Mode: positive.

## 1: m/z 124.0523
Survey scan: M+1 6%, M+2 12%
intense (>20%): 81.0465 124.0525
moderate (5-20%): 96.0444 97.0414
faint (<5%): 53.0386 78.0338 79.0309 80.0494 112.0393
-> Mass differences fit HCN to 97.0414, HNCO to 81.0465. By mass alone: 96.0444 C5H6NO+, 80.0494 C5H6N+, 53.0386 C4H5+. Formula candidates: C3H11NO2P+ (score 0.10, explains 50%). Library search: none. RT = 6.9 min CE 35.

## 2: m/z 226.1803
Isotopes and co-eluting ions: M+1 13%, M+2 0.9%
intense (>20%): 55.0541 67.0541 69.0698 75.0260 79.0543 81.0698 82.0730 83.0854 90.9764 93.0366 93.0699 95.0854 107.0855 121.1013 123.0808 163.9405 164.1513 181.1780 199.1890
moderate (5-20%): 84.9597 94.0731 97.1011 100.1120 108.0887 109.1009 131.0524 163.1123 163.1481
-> The ion is C13H24NO2+. A better scan would help confirm this. Estimated probability 0.98. RT = 6.9 min CE 35.
Annotated peaks: 55.0541 = C4H7+ | 67.0541 = C5H7+ | 69.0698 = C5H9+ | 79.0543 = C6H7+ | 81.0698 = C6H9+ | 83.0854 = C6H11+ | 93.0699 = C7H9+ | 95.0854 = C7H11+ | 97.1011 = C7H13+ | 100.1120 = C6H14N+ | 107.0855 = C8H11+ | 109.1009 = C8H13+ | 121.1013 = C9H13+ | 123.0808 = C8H11O+ | 163.1123 = C11H15O+ (loss of C2H9NO) | 163.1481 = C12H19+ (loss of CH5NO2)

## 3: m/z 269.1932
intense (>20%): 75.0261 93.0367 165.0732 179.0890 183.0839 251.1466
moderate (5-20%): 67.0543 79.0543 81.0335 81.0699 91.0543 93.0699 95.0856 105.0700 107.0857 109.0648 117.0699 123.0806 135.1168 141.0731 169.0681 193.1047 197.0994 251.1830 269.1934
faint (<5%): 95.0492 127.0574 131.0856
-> By mass alone: 135.1168 C10H15+, 123.0806 C8H11O+, 109.0648 C7H9O+, 107.0857 C8H11+, 95.0856 C7H11+, 93.0699 C7H9+, 81.0699 C6H9+, 81.0335 C5H5O+, 79.0543 C6H7+, 67.0543 C5H7+. Formula: undetermined. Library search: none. The spectrum may be mixed. RT = 6.9 min CE 35.

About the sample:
Sample origin: Homo sapiens
MS platform: Thermo Orbitrap Fusion Lumos Tribrid
Material: pre-infusion CD19 CAR-T cells
Method: reversed-phase positive mode
Clinical group: leukemia
Sample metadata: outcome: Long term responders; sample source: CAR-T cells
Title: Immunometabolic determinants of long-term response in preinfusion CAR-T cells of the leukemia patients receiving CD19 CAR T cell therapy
